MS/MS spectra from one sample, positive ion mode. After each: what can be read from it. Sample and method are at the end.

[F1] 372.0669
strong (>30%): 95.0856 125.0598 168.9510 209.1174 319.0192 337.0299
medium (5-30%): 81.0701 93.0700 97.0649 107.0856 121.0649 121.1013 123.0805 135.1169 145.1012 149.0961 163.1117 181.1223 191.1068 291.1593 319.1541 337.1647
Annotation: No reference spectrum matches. Formula candidates: C16H19ClNO5S+ (score 0.14, explains 89%); C15H19NO6PS+ (score 0.09, explains 89%). Losses from the precursor: H2O + NH3 to 337.0299. By mass alone: 163.1117 C11H15O+, 149.0961 C10H13O+, 145.1012 C11H13+, 135.1169 C10H15+, 125.0598 C7H9O2+, 123.0805 C8H11O+, 121.1013 C9H13+, 121.0649 C8H9O+, 107.0856 C8H11+, 97.0649 C6H9O+, 95.0856 C7H11+, 93.0700 C7H9+, 81.0701 C6H9+. RT 6.7 min.

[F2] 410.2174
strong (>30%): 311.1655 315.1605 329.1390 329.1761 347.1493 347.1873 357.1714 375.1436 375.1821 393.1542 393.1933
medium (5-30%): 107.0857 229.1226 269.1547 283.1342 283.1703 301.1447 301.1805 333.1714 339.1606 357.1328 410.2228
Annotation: C21H32NO7+; most likely C21H28O7 as [M+NH4]+. No structure assigned. RT 6.6 min.

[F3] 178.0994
strong (>30%): 83.0857 [C6H11+ (C2H6ClNO lost)] 97.1012 [C7H13+ (CH4ClNO lost)] 125.0961 178.0994 [C8H17ClNO+ precursor]
medium (5-30%): 81.0701 [C6H9+ (C2H8ClNO lost)] 86.0602 [C4H8NO+ (C4H9Cl lost)] 100.0757 [C5H10NO+ (C3H7Cl lost)] 100.1121 [C6H14N+ (C2H3ClO lost)] 107.0856 142.1227 [C8H16NO+ (HCl lost)]
weak (<5%): 79.0544 [C6H7+ (C2H10ClNO lost)] 83.0493 84.0809 88.0757 91.0543 95.0856 98.0963 105.0336 119.0494 119.0856 122.0964 124.1122
Annotation: Tentatively 8-chlorooctanamide, NC(=O)CCCCCCCCl (C8H16ClNO, [M+H]+). RT 6.7 min.
Ranked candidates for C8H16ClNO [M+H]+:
  8-chlorooctanamide, NC(=O)CCCCCCCCl (0.64)
  not listed (0.36)

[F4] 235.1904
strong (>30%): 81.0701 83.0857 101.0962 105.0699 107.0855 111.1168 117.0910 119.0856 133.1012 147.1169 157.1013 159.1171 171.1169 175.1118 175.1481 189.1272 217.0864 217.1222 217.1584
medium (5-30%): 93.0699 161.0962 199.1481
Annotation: C12H27O4+; most likely C12H26O4 as [M+H]+. No structure assigned. RT 6.6 min.

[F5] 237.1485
strong (>30%): 100.0757 237.1484 [C14H21O3+ precursor]
medium (5-30%): 81.0701 [C6H9+ (C8H12O3 lost)] 93.0699 [C7H9+ (C7H12O3 lost)] 95.0856 [C7H11+ (C7H10O3 lost)] 107.0856 [C8H11+ (C6H10O3 lost)] 109.0648 [C7H9O+ (C7H12O2 lost)] 111.0805 [C7H11O+ (C7H10O2 lost)] 119.0856 [C9H11+ (C5H10O3 lost)] 121.1013 [C9H13+ (C5H8O3 lost)] 123.0804 [C8H11O+ (C6H10O2 lost)] 127.0754 [C7H11O2+ (C7H10O lost)] 133.1013 [C10H13+ (C4H8O3 lost)] 135.0805 [C9H11O+ (C5H10O2 lost)] 135.1168 [C10H15+ (C4H6O3 lost)] 137.0961 [C9H13O+ (C5H8O2 lost)] 159.1169 [C12H15+ (C2H6O3 lost)] 173.1327 [C13H17+ (CH2O2 + H2O lost)] 177.1275 [C12H17O+ (C2H4O2 lost)] 179.1069 [C11H15O2+ (C3H6O lost)] 181.0860 [C10H13O3+ (C4H8 lost)] 219.1381 [C14H19O2+ (H2O lost)]
Annotation: C14H21O3+; most likely C14H20O3 as [M+H]+. No structure assigned. RT 6.9 min.
Ranked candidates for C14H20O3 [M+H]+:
  CC(=O)C=C(C)C12OOC(C=C1C)CC2(C)C (0.10)
  not listed (0.90)

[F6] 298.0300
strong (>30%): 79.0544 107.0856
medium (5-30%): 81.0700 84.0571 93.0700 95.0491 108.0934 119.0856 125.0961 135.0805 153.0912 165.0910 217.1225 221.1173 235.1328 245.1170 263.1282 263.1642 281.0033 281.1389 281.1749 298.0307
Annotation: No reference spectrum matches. Formula candidates: C13H13ClNO3S+ (score 0.41, explains 69%). Losses from the precursor: NH3 to 281.0033. By mass alone: 95.0491 C6H7O+, 93.0700 C7H9+, 81.0700 C6H9+, 79.0544 C6H7+. RT 6.6 min.

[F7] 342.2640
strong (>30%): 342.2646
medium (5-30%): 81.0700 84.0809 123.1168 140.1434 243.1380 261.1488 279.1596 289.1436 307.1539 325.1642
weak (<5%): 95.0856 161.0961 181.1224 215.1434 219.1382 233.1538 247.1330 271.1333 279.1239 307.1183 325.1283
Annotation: Ion formula probably C19H36NO4+. RT 6.3 min.

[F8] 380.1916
strong (>30%): 87.0441 [C4H7O2+] 155.0703 [C8H11O3+] 173.0810 [C8H13O4+] 191.0914 [C8H15O5+ (C8H15NO4 lost)]
medium (5-30%): 105.0547 [C4H9O3+] 259.1175 [C12H19O6+ (C4H11NO3 lost)] 277.1281 [C12H21O7+ (C4H9NO2 lost)] 299.1644 317.1386 317.1754 327.1596 345.1332 345.1700 363.1431 363.1809
weak (<5%): 99.0441 241.1048 271.1685 281.1540 285.1489 299.1281 327.1234
Annotation: Tentatively CC(O)CC(=O)OC(C)CC(=O)OC(C)CC(=O)OC(C)CC(=O)O (C16H26O9, [M+NH4]+). RT 6.3 min.
Ranked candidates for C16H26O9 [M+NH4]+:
  CC(O)CC(=O)OC(C)CC(=O)OC(C)CC(=O)OC(C)CC(=O)O (0.70)
  not listed (0.30)

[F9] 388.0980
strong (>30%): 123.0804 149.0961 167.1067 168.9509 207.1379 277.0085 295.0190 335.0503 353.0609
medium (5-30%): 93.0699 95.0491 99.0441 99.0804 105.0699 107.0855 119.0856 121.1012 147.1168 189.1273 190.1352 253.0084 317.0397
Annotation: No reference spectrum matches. Formula candidates: C10H24NNaO11P+ (score 0.17, explains 93%). Losses from the precursor: H2O + NH3 to 353.0609. By mass alone: 167.1067 C10H15O2+, 149.0961 C10H13O+, 147.1168 C11H15+, 123.0804 C8H11O+, 121.1012 C9H13+, 119.0856 C9H11+, 107.0855 C8H11+, 105.0699 C8H9+, 99.0804 C6H11O+, 99.0441 C5H7O2+, 95.0491 C6H7O+, 93.0699 C7H9+. RT 6.4 min.

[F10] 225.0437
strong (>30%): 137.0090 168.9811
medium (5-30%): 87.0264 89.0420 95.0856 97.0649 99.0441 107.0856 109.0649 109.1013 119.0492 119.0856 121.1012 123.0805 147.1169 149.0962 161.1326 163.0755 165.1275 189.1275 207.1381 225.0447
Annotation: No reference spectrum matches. No confident formula. Losses from the precursor: C4H8 to 168.9811. By mass alone: 109.0649 C7H9O+, 99.0441 C5H7O2+, 97.0649 C6H9O+. RT 6.9 min.

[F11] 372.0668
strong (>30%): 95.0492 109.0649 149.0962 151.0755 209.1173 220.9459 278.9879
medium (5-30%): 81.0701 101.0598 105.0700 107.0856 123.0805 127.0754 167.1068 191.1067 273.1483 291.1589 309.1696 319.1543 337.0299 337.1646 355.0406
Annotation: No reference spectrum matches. Formula candidates: C15H19NO6PS+ (score 0.22, explains 76%); C16H19ClNO5S+ (score 0.13, explains 76%). Losses from the precursor: NH3 to 355.0406, H2O + NH3 to 337.0299. By mass alone: 167.1068 C10H15O2+, 151.0755 C9H11O2+, 149.0962 C10H13O+, 127.0754 C7H11O2+, 123.0805 C8H11O+, 109.0649 C7H9O+, 107.0856 C8H11+, 105.0700 C8H9+, 101.0598 C5H9O2+, 95.0492 C6H7O+, 81.0701 C6H9+. RT 6.3 min.

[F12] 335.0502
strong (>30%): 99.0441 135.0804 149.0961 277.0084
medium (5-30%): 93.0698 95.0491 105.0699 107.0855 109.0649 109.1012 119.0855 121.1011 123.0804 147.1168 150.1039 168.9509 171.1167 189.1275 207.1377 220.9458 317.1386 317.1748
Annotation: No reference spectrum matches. Formula candidates: C17H16ClO3S+ (score 0.19, explains 89%). By mass alone: 123.0804 C8H11O+, 121.1011 C9H13+, 119.0855 C9H11+, 109.1012 C8H13+, 109.0649 C7H9O+, 107.0855 C8H11+, 105.0699 C8H9+, 99.0441 C5H7O2+, 95.0491 C6H7O+, 93.0698 C7H9+. RT 6.4 min.

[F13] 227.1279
strong (>30%): 95.0855 [C7H11+ (C5H8O4 lost)] 135.1169 [C10H15+ (C2H4O4 lost)] 145.1013 [C11H13+ (CH6O4 lost)] 163.1118 [C11H15O+ (CH2O2 + H2O lost)] 227.1278 [C12H19O4+ precursor]
medium (5-30%): 79.0545 [C6H7+ (C6H12O4 lost)] 81.0701 [C6H9+ (C6H10O4 lost)] 93.0700 [C7H9+ (C5H10O4 lost)] 99.0441 [C5H7O2+ (C7H12O2 lost)] 100.1121 107.0855 [C8H11+ (C4H8O4 lost)] 109.0648 [C7H9O+ (C5H10O3 lost)] 109.1013 [C8H13+ (C4H6O4 lost)] 119.0856 [C9H11+ (C3H8O4 lost)] 121.1012 [C9H13+ (C3H6O4 lost)] 123.0805 [C8H11O+ (C4H8O3 lost)] 133.1012 [C10H13+ (C2H6O4 lost)] 149.0962 [C10H13O+ (C2H6O3 lost)] 167.1068 [C10H15O2+ (C2H4O2 lost)] 169.0860 [C9H13O3+ (C3H6O lost)] 181.1224 [C11H17O2+ (CH2O2 lost)] 209.1173 [C12H17O3+ (H2O lost)]
Annotation: C12H19O4+; most likely C12H18O4 as [M+H]+. No structure assigned. RT 6.7 min.

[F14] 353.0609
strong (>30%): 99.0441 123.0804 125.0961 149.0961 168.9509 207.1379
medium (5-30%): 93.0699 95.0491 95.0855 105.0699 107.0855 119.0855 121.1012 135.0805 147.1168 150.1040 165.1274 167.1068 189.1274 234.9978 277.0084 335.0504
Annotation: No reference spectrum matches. No confident formula. Losses from the precursor: H2O to 335.0504. By mass alone: 149.0961 C10H13O+, 147.1168 C11H15+, 135.0805 C9H11O+, 125.0961 C8H13O+, 123.0804 C8H11O+, 121.1012 C9H13+, 119.0855 C9H11+, 107.0855 C8H11+, 105.0699 C8H9+, 99.0441 C5H7O2+, 95.0855 C7H11+, 95.0491 C6H7O+, 93.0699 C7H9+. RT 6.5 min.

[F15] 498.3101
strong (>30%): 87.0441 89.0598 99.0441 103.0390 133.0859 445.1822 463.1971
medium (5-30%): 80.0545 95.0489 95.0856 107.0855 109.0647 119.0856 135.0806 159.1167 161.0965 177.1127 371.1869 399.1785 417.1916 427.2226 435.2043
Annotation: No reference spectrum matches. No confident formula. By mass alone: 159.1167 C12H15+, 135.0806 C9H11O+, 133.0859 C6H13O3+, 119.0856 C9H11+, 109.0647 C7H9O+, 107.0855 C8H11+, 103.0390 C4H7O3+, 99.0441 C5H7O2+, 95.0856 C7H11+, 95.0489 C6H7O+, 89.0598 C4H9O2+, 87.0441 C4H7O2+. Possible markers: 133.0859 (polyethylene glycol unit), 89.0598 (polyethylene glycol unit). RT 6.4 min.

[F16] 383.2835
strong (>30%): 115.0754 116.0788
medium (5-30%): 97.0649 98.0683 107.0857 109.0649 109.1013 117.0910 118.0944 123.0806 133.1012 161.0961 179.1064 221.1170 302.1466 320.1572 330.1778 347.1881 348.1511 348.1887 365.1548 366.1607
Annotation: C18H40NO7+; most likely C18H36O7 as [M+NH4]+. No structure assigned. What was isolated is the M+1 isotope of that ion. RT 6.6 min.

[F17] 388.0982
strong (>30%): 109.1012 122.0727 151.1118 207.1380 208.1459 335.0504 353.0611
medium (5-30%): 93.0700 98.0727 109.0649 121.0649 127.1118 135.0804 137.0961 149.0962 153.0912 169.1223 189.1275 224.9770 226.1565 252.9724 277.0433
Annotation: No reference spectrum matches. Formula candidates: C10H24NNaO11P+ (score 0.16, explains 89%). Losses from the precursor: H2O + NH3 to 353.0611. By mass alone: 169.1223 C10H17O2+, 153.0912 C9H13O2+, 151.1118 C10H15O+, 149.0962 C10H13O+, 137.0961 C9H13O+, 135.0804 C9H11O+, 127.1118 C8H15O+, 121.0649 C8H9O+, 109.1012 C8H13+, 109.0649 C7H9O+, 93.0700 C7H9+. RT 6.9 min.

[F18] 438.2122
strong (>30%): 187.0966 [C9H15O4+] 339.1594 [C21H23O4+ (CH9NO4 lost)] 357.1698 [C21H25O5+ (CH7NO3 lost)] 375.1805 [C21H27O6+ (CH5NO2 lost)] 385.1642 [C22H25O6+ (2 H2O + NH3 lost)] 403.1732 421.1869 [C22H29O8+ (NH3 lost)]
medium (5-30%): 95.0854 [C7H11+] 107.0858 [C8H11+] 111.0443 [C6H7O2+] 135.0804 [C9H11O+] 297.1483 [C19H21O3+ (C3H11NO5 lost)] 311.1647 [C20H23O3+ (C2H9NO5 lost)] 315.1592 [C19H23O4+ (C3H9NO4 lost)] 329.1751 [C20H25O4+ (C2H7NO4 lost)] 339.1960 343.1541 [C20H23O5+ (C2H9NO3 lost)] 357.2078 367.1509 385.2034 403.2148 438.2146 [C22H32NO8+ precursor]
Annotation: C22H32NO8+; most likely C22H28O8 as [M+NH4]+. No structure assigned. RT 6.6 min.

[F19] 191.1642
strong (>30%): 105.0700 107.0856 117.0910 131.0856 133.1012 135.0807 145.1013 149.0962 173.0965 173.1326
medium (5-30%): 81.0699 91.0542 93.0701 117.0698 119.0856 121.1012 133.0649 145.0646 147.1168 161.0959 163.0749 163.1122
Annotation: C10H23O3+; most likely C10H22O3 as [M+H]+. No structure assigned. Some main peaks are unassigned, so the spectrum may be mixed. RT 6.9 min.

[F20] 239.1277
strong (>30%): 85.0285 [C4H5O2+ (C9H14O2 lost)] 95.0855 [C7H11+ (C6H8O4 lost)] 97.0649 [C6H9O+ (C7H10O3 lost)] 107.0855 [C8H11+ (C5H8O4 lost)] 109.1013 [C8H13+ (C5H6O4 lost)] 111.0805 [C7H11O+ (C6H8O3 lost)] 123.0805 [C8H11O+ (C5H8O3 lost)] 125.0961 [C8H13O+ (C5H6O3 lost)] 133.1012 [C10H13+ (C3H6O4 lost)] 137.0961 [C9H13O+ (C4H6O3 lost)] 153.0911 [C9H13O2+ (C4H6O2 lost)] 159.1170 [C12H15+ (CH4O4 lost)] 161.0962 [C11H13O+ (C2H6O3 lost)] 161.1325 [C12H17+ (CH2O4 lost)] 163.0754 [C10H11O2+ (C3H8O2 lost)] 179.1067 [C11H15O2+ (C2H4O2 lost)] 193.1225 [C12H17O2+ (CH2O2 lost)] 203.1432 221.0600 221.1178 [C13H17O3+ (H2O lost)] 221.1534 239.1274 [C13H19O4+ precursor]
Annotation: C13H19O4+; most likely C13H18O4 as [M+H]+. No structure assigned. RT 6.4 min.

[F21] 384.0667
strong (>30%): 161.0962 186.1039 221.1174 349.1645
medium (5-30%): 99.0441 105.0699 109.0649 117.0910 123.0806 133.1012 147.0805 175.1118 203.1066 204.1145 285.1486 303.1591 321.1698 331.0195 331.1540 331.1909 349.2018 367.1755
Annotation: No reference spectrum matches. Formula candidates: C10H20NNaO11P+ (score 0.10, explains 69%). By mass alone: 133.1012 C10H13+, 123.0806 C8H11O+, 117.0910 C6H13O2+, 109.0649 C7H9O+, 105.0699 C8H9+, 99.0441 C5H7O2+. RT 6.6 min.

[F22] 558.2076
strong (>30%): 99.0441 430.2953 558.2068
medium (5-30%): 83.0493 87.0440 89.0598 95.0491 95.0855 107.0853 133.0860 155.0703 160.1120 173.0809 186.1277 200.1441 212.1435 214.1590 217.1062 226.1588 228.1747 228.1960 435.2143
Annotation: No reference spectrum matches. No confident formula. By mass alone: 173.0809 C8H13O4+, 160.1120 C11H14N+, 155.0703 C8H11O3+, 133.0860 C6H13O3+, 107.0853 C8H11+, 99.0441 C5H7O2+, 95.0855 C7H11+, 95.0491 C6H7O+, 89.0598 C4H9O2+, 87.0440 C4H7O2+, 83.0493 C5H7O+. Possible markers: 89.0598 (polyethylene glycol unit). RT 6.3 min.

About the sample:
Source given for the study: environmental samples
Mass spectrometer: Q Exactive
Study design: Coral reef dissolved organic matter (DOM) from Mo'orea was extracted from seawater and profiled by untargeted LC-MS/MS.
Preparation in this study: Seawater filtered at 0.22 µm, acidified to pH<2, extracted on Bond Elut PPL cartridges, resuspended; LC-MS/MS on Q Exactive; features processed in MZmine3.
Setting: coral reef, Mo'orea
Method: Q Exactive LC-MS/MS, PPL extract
Material: seawater DOM (PPL extract)
Dataset: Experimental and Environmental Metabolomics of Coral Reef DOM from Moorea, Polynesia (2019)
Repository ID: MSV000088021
